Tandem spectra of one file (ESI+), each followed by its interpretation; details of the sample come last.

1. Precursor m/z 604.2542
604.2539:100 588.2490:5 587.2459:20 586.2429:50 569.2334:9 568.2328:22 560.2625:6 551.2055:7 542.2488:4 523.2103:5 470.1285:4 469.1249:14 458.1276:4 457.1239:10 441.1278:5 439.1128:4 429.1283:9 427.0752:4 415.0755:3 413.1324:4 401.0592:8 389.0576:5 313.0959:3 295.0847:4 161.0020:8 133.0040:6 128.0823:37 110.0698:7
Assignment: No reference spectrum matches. No formula scored well. Mass differences fit H2O to 586.2429, 2 H2O to 568.2328, CO2 to 560.2625. Eluted at 3.7 min.

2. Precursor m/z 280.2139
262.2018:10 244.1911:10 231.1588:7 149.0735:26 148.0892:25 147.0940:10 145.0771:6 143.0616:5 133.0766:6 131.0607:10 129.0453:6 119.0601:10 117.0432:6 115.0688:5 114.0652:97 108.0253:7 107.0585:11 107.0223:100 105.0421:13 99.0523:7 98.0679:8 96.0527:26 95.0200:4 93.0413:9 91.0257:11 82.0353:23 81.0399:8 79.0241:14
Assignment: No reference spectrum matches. No formula scored well. Mass differences fit H2O to 262.2018, 2 H2O to 244.1911. Fragments with one fitting formula: 119.0601 C7H7N2+. Eluted at 3.7 min.

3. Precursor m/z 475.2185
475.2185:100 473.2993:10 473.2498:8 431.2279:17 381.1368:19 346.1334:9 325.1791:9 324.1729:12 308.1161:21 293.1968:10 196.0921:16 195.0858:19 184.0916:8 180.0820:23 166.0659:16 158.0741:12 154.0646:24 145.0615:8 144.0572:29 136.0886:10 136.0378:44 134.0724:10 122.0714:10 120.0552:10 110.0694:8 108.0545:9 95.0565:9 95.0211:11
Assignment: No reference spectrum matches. No formula scored well. Mass differences fit CO2 to 431.2279. Fragments with one fitting formula: 120.0552 C6H6N3+. Eluted at 3.7 min.

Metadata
Source: Chalciporus piperatus
Mass spectrometer: impact HD
Setting: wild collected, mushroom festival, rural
Material: mushroom fruiting body tissue
Extract: methanol
Data set: Mount Pisgah Mushrooms 2019 Samples
Keywords: Mushrooms, Mount Pisgah
MassIVE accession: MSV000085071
